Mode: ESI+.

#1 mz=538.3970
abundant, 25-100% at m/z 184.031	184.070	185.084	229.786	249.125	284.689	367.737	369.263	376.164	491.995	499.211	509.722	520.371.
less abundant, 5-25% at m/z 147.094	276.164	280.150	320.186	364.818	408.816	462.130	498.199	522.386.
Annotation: Best ion formula, uncertain: C27H57NO7P+. This scan alone may not settle the call. Retention time: 7.2 min.

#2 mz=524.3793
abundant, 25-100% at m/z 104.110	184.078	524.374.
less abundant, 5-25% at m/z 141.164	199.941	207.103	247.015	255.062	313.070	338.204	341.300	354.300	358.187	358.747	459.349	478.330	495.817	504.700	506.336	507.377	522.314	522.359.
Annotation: Best ion formula, uncertain: C26H55NO7P+. This scan alone may not settle the call. Retention time: 7.2 min.

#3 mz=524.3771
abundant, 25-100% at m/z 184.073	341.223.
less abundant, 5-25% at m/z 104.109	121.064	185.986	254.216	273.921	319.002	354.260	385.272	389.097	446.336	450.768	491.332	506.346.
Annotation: Best ion formula, uncertain: C26H55NO7P+. Retention time: 7.3 min.

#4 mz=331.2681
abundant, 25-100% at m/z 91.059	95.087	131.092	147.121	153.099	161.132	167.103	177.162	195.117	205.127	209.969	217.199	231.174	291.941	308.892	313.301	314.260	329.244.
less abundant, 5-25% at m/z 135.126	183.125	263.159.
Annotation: Best ion formula, uncertain: C22H35O2+. This scan alone may not settle the call. Retention time: 7.3 min.

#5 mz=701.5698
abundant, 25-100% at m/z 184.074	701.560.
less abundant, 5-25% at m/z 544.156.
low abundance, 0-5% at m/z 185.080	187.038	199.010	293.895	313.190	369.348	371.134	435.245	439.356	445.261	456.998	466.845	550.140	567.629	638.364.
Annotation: Likely the lipid SM 34:2;O2 (C39H77N2O6P, [M+H]+). This scan alone may not settle the call. Estimated probability 0.80. Retention time: 7.3 min.
Peaks: 701.560 precursor; 369.348 C22H45N2O2+; 199.010 C3H8N2O6P+; 184.074 C5H15NO4P+

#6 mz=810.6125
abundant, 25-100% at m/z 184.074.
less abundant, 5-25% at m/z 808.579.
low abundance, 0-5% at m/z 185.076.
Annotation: Best ion formula, uncertain: C46H85NO8P+. Estimated probability 0.51. Retention time: 7.3 min.
Peaks: 184.074 C5H15NO4P+

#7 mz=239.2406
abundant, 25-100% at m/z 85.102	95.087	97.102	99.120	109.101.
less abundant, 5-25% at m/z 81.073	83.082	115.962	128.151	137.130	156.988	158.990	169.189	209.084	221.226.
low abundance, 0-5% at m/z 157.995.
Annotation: C16H31O+; most likely C16H32O2 as [M+H-H2O]+. No structure assigned. Class: Fatty Acyls. This scan alone may not settle the call. Estimated probability 0.89. Retention time: 7.4 min.
Peaks: 221.226 C16H29+; 109.101 C8H13+; 97.102 C7H13+; 95.087 C7H11+; 85.102 C6H13+
Ranked candidates for C16H32O2 [M+H-H2O]+: Palmitic acid, CCCCCCCCCCCCCCCC(=O)O, p=30%; 1-hydroxyhexadecan-4-one, CCCCCCCCCCCCC(=O)CCCO, p=4%; none of these, p=66%

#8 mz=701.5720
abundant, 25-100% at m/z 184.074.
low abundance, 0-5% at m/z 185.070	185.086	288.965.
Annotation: A weak lead: SM 34:2;O2, C39H77N2O6P, [M+H]+. This scan alone may not settle the call. Estimated probability 0.54. Retention time: 7.4 min.
Peaks: 185.070 C4H14N2O4P+

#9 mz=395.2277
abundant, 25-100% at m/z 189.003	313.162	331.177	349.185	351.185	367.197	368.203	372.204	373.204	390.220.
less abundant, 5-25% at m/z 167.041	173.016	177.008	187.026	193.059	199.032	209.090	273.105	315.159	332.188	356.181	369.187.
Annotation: Precursor loses C2H4 to 367.197, C2H6O to 349.185. Retention time: 7.4 min.

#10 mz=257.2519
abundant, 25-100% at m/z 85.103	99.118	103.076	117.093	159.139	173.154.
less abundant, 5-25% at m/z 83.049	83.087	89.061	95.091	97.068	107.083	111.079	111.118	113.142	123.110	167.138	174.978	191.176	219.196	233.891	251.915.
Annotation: Best ion formula, uncertain: C16H33O2+. Class: Fatty Acyls. Estimated probability 0.86. Retention time: 7.4 min.
Peaks: 173.154 C10H21O2+; 159.139 C9H19O2+; 111.118 C8H15+; 111.079 C7H11O+; 103.076 C5H11O2+; 99.118 C7H15+; 85.103 C6H13+; 83.087 C6H11+; 83.049 C5H7O+
Ranked candidates for C16H32O2 [M+H]+: Methyl pentadecanoate, CCCCCCCCCCCCCCC(=O)OC, p=25%; Palmitic acid, CCCCCCCCCCCCCCCC(=O)O, p=3%; none of these, p=72%

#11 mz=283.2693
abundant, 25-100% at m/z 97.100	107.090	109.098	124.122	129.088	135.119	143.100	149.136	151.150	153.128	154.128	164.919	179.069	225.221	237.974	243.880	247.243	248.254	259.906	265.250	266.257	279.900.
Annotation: Unassigned. Retention time: 7.5 min.

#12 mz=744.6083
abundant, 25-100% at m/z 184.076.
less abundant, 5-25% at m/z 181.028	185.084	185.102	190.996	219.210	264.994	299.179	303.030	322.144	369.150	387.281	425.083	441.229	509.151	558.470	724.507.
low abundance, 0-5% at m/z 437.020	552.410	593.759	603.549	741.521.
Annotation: A weak lead: SM 36:3;O2, C41H79N2O6P, [M+NH4]+. This scan alone may not settle the call. Estimated probability 0.57. Retention time: 7.5 min.
Peaks: 552.410 C27H59N3O6P+; 219.210 C16H27+

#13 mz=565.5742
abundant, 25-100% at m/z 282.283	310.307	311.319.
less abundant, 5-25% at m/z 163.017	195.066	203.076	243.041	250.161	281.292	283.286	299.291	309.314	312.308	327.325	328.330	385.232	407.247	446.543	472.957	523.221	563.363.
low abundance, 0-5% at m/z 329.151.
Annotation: Tentatively N-[2-(hexadecanoylamino)ethyl]octadecanamide, CCCCCCCCCCCCCCCCCC(=O)NCCNC(=O)CCCCCCCCCCCCCCC or a related isomer (C36H72N2O2, [M+H]+). This scan alone may not settle the call. Estimated probability 0.69. Retention time: 7.6 min.
Peaks: 327.325 C21H43O2+; 309.314 C21H41O+; 282.283 C18H36NO+
Ranked candidates for C36H72N2O2 [M+H]+: N-[2-(hexadecanoylamino)ethyl]octadecanamide, CCCCCCCCCCCCCCCCCC(=O)NCCNC(=O)CCCCCCCCCCCCCCC, p=69%; none of these, p=31%

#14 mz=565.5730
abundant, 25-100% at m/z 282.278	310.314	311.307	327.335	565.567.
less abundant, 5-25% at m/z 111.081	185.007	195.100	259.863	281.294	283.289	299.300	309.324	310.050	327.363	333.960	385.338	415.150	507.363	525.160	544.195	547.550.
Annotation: Tentatively N-[2-(hexadecanoylamino)ethyl]octadecanamide, CCCCCCCCCCCCCCCCCC(=O)NCCNC(=O)CCCCCCCCCCCCCCC or a related isomer (C36H72N2O2, [M+H]+). This scan alone may not settle the call. Estimated probability 0.69. Retention time: 7.6 min.
Peaks: 565.567 precursor; 327.363 C22H47O+; 327.335 C20H43N2O+; 311.307 C19H39N2O+; 310.314 C20H40NO+; 282.278 C18H36NO+; 281.294 C18H37N2+; 111.081 C7H11O+
Ranked candidates for C36H72N2O2 [M+H]+: N-[2-(hexadecanoylamino)ethyl]octadecanamide, CCCCCCCCCCCCCCCCCC(=O)NCCNC(=O)CCCCCCCCCCCCCCC, p=69%; none of these, p=31%

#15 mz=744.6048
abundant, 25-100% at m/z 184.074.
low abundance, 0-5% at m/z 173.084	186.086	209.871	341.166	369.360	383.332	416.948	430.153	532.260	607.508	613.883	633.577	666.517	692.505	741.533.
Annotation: Best ion formula, uncertain: C41H83N3O6P+. Estimated probability 0.58. Retention time: 7.8 min.
Peaks: 186.086 C7H12N3O3+

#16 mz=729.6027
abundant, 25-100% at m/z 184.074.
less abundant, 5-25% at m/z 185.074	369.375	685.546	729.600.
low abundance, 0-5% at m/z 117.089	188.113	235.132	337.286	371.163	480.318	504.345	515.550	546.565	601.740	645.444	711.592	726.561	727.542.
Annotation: A weak lead: SM 36:2;O2, C41H81N2O6P, [M+H]+. This scan alone may not settle the call. Estimated probability 0.68. Retention time: 7.8 min.
Peaks: 729.600 precursor; 504.345 C26H51NO6P+; 369.375 C24H49O2+; 184.074 C5H15NO4P+

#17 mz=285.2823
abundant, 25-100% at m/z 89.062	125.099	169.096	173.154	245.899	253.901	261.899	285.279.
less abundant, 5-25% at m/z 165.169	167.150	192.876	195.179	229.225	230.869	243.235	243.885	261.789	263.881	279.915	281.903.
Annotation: Precursor loses C3H6 to 243.235. Small ions: 89.062 C4H9O2+. Possible markers: 89.062 (polyethylene glycol unit). Retention time: 7.9 min.

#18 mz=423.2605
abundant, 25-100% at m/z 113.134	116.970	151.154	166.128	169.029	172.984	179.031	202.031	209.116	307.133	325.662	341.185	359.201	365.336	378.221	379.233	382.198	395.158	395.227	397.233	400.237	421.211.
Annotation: Precursor loses C2H4 to 395.227. Small ions: 113.134 C8H17+. Retention time: 7.9 min.

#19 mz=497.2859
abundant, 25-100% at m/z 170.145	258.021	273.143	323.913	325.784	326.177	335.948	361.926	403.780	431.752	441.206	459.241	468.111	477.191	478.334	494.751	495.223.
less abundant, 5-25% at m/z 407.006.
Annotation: Best ion formula, uncertain: C28H43NaO4P+. Another ion of the same compound would help confirm this. Retention time: 8.0 min.

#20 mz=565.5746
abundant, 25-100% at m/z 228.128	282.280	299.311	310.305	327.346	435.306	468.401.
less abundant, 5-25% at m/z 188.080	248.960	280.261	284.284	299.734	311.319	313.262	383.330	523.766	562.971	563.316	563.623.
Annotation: Ion formula C36H73N2O2+; adduct and structure open. This scan alone may not settle the call. Much of the strong signal is not assigned to this ion. Retention time: 8.1 min.

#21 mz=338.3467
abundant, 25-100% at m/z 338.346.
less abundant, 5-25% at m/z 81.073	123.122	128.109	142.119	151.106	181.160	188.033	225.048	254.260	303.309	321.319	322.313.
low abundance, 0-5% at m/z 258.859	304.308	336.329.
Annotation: Best ion formula, uncertain: C22H44NO+. This scan alone may not settle the call. Retention time: 8.2 min.

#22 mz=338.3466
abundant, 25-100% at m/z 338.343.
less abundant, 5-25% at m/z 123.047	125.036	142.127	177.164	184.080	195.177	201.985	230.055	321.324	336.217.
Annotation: Best ion formula, uncertain: C22H44NO+. This scan alone may not settle the call. Retention time: 8.3 min.

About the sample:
Species: Homo sapiens
Instrument: maXis
Study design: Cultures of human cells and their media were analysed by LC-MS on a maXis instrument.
Preparation in this study: Extraction followed a lab SOP for saliva extraction; LC-MS/MS on a maXis instrument.
Material: cell culture
Method: maXis
Title: Human cell cultures
Tags: cell cultures, media
Accession: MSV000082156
